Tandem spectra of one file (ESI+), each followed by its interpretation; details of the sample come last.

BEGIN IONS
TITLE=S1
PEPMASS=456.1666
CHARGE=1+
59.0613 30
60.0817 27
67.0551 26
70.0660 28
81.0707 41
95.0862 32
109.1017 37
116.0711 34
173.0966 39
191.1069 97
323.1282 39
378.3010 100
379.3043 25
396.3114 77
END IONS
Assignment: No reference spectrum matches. Formula: undetermined. Small ions: 116.0711 C5H10NO2+, 109.1017 C8H13+, 95.0862 C7H11+. RT 2040 s.

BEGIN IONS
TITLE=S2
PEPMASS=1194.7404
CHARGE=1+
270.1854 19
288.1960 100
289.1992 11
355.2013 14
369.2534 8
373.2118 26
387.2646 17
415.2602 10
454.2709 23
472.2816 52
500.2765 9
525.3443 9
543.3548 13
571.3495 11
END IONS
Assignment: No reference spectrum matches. Formula: undetermined. RT 2045 s.

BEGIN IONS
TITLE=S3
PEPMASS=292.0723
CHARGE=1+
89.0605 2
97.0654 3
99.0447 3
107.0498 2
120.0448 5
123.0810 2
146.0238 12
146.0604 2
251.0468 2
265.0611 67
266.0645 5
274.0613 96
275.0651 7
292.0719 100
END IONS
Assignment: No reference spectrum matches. Formula: undetermined. RT 2057 s.

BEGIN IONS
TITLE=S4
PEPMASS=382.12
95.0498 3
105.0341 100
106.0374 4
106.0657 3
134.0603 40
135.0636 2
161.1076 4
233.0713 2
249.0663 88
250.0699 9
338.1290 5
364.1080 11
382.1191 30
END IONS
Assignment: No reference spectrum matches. Formula: undetermined. RT 2043 s.

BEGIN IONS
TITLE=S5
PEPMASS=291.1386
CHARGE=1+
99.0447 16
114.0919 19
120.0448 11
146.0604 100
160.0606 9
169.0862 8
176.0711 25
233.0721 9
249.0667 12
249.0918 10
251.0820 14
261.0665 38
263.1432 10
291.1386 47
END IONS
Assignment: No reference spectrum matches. Formula: undetermined. Small ions: 160.0606 C6H10NO4+, 114.0919 C6H12NO+, 99.0447 C5H7O2+. RT 2038 s.

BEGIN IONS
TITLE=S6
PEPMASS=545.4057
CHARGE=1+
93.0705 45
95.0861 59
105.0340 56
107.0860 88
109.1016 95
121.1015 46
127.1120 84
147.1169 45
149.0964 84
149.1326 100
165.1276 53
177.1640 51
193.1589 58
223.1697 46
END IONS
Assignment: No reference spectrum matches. Formula: undetermined. Small ions: 165.1276 C11H17O+, 149.1326 C11H17+, 149.0964 C10H13O+, 147.1169 C11H15+, 127.1120 C8H15O+, 121.1015 C9H13+, 109.1016 C8H13+, 107.0860 C8H11+, 95.0861 C7H11+, 93.0705 C7H9+. RT 2047 s.

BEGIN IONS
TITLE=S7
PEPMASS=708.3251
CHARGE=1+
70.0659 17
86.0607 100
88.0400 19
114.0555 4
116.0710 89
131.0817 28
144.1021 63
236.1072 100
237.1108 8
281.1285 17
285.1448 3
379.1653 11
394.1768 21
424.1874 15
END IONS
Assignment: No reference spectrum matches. Formula: undetermined. Small ions: 144.1021 C7H14NO2+, 131.0817 C5H11N2O2+, 116.0710 C5H10NO2+, 86.0607 C4H8NO+. RT 2038 s.

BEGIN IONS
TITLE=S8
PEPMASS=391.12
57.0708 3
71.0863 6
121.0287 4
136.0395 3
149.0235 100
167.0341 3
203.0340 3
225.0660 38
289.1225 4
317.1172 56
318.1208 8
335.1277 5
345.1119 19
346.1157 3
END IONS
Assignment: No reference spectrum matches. Formula: undetermined. RT 2067 s.

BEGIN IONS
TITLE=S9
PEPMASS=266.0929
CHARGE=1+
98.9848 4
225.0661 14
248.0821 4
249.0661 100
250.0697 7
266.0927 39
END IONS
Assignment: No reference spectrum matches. Formula: undetermined. RT 2056 s.

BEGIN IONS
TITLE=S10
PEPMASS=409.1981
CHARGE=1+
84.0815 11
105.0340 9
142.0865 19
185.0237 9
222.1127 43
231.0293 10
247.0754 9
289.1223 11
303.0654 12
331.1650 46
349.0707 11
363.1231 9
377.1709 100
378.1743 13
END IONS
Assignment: Likely metal adduct ion. RT 2041 s.

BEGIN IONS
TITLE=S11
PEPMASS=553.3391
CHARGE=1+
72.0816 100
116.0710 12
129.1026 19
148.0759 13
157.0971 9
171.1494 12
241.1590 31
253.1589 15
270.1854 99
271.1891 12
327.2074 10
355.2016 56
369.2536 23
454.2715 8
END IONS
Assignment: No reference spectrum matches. Formula: undetermined. Small ions: 171.1494 C9H19N2O+, 157.0971 C7H13N2O2+, 129.1026 C6H13N2O+, 116.0710 C5H10NO2+. RT 2049 s.

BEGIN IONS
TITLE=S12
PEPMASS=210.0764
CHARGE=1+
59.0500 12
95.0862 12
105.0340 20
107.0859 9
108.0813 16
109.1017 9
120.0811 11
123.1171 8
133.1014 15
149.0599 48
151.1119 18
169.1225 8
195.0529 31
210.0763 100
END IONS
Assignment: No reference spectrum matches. Formula: undetermined. Small ions: 120.0811 C8H10N+, 108.0813 C7H10N+, 107.0859 C8H11+, 95.0862 C7H11+. RT 2047 s.

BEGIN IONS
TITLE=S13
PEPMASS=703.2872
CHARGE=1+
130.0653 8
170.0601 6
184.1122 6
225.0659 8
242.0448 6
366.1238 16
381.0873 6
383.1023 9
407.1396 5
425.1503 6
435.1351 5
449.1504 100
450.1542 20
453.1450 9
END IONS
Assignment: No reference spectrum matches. Formula: undetermined. Small ions: 130.0653 C9H8N+. RT 2059 s.

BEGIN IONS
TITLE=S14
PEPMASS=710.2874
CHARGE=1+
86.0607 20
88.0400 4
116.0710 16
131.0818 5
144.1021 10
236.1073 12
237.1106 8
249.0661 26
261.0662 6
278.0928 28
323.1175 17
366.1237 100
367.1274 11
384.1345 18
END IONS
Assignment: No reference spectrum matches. Formula: undetermined. Small ions: 144.1021 C7H14NO2+, 116.0710 C5H10NO2+. RT 2046 s.

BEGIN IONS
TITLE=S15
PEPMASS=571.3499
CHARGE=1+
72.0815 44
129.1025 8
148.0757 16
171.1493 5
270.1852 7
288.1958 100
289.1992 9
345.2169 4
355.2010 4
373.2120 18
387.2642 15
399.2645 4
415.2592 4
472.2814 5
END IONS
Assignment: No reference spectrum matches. Formula: undetermined. Small ions: 171.1493 C9H19N2O+, 148.0757 C9H10NO+, 129.1025 C6H13N2O+. RT 2063 s.

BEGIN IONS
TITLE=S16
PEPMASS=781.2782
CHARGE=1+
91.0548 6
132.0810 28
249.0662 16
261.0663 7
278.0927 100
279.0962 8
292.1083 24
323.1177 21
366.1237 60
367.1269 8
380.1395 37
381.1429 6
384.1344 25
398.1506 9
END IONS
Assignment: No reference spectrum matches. Formula: undetermined. Small ions: 132.0810 C9H10N+, 91.0548 C7H7+. RT 2038 s.

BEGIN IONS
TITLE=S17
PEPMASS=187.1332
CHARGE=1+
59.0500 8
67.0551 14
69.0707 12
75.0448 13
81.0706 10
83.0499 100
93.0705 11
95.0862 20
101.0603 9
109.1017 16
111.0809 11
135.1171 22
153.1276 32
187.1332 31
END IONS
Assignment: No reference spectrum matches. Formula: undetermined. Small ions: 153.1276 C10H17O+, 135.1171 C10H15+, 111.0809 C7H11O+, 109.1017 C8H13+, 101.0603 C5H9O2+, 95.0862 C7H11+. RT 2039 s.

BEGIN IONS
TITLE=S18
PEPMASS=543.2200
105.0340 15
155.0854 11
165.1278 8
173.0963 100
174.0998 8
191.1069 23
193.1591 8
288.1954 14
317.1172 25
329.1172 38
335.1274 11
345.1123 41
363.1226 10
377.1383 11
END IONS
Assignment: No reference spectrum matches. Formula: undetermined. Small ions: 165.1278 C11H17O+, 155.0854 C12H11+. RT 2054 s.

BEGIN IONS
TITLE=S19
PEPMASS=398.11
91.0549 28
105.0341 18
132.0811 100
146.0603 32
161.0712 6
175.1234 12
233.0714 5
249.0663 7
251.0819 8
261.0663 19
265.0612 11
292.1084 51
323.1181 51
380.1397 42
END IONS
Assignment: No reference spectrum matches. Formula: undetermined. Small ions: 132.0811 C9H10N+. RT 2055 s.

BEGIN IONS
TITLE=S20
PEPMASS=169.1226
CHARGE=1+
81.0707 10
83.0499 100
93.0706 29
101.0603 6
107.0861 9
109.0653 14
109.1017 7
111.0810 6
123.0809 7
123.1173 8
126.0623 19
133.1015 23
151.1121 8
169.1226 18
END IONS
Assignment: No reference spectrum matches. Formula: undetermined. Small ions: 151.1121 C10H15O+, 123.1173 C9H15+, 123.0809 C8H11O+, 111.0810 C7H11O+, 109.1017 C8H13+, 109.0653 C7H9O+, 107.0861 C8H11+, 101.0603 C5H9O2+, 93.0706 C7H9+. RT 2042 s.

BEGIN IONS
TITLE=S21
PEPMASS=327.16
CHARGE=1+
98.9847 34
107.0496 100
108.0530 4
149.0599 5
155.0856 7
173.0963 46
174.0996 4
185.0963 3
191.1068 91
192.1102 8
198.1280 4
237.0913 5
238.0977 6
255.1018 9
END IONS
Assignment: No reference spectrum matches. Formula: undetermined. Small ions: 155.0856 C12H11+, 107.0496 C7H7O+. RT 2055 s.

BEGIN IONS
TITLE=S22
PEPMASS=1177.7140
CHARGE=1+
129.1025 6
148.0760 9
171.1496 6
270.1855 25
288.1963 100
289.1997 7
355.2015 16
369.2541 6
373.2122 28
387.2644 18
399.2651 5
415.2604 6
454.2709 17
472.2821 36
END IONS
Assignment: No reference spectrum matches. Formula: undetermined. Small ions: 171.1496 C9H19N2O+, 129.1025 C6H13N2O+. RT 2044 s.

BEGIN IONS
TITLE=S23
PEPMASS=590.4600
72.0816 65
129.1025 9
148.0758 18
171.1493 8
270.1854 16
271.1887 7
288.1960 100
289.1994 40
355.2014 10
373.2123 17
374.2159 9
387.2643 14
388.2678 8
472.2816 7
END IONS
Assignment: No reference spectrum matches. Formula: undetermined. Small ions: 171.1493 C9H19N2O+, 129.1025 C6H13N2O+. RT 2058 s.

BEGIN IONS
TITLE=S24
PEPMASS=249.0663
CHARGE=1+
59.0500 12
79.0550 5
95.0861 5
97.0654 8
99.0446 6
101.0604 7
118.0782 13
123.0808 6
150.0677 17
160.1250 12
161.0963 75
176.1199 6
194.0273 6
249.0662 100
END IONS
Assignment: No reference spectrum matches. Formula: undetermined. Small ions: 123.0808 C8H11O+, 101.0604 C5H9O2+, 97.0654 C6H9O+, 95.0861 C7H11+. RT 2056 s.

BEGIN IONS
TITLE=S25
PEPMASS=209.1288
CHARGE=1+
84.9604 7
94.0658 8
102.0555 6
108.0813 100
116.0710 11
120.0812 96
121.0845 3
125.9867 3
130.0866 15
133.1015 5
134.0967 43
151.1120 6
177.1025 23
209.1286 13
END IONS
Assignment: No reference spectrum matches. Formula: undetermined. Small ions: 151.1120 C10H15O+, 134.0967 C9H12N+, 133.1015 C10H13+, 130.0866 C6H12NO2+, 120.0812 C8H10N+, 116.0710 C5H10NO2+, 108.0813 C7H10N+, 102.0555 C4H8NO2+, 94.0658 C6H8N+. RT 2057 s.

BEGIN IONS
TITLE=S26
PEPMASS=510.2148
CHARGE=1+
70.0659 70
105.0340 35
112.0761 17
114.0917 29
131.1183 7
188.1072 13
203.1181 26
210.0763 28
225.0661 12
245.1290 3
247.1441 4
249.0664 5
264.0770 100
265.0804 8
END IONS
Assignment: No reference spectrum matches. Formula: undetermined. Small ions: 131.1183 C6H15N2O+, 114.0917 C6H12NO+, 112.0761 C6H10NO+. RT 2057 s.

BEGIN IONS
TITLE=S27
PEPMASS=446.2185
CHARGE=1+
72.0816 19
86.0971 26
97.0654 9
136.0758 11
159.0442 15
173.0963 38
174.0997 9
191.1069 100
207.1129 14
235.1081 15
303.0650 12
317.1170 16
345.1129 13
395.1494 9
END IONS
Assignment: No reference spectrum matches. Formula: undetermined. Small ions: 136.0758 C8H10NO+, 97.0654 C6H9O+, 86.0971 C5H12N+. RT 2062 s.

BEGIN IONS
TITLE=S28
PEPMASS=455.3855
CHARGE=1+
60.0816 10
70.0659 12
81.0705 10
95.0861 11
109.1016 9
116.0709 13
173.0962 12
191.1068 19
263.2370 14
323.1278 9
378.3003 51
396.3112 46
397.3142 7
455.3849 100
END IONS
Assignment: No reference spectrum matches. Formula: undetermined. Small ions: 173.0962 C12H13O+, 116.0709 C5H10NO2+, 109.1016 C8H13+, 95.0861 C7H11+. RT 2052 s.

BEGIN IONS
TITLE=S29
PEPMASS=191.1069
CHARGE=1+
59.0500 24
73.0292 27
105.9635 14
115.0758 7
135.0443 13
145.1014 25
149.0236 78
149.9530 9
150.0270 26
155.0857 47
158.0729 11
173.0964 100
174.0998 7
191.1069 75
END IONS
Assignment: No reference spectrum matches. Formula: undetermined. Small ions: 145.1014 C11H13+. RT 2047 s.

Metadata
Species: Aspergillus terreus
Acquired on: Q Exactive
Title: FAC-MS A terreus
Accession: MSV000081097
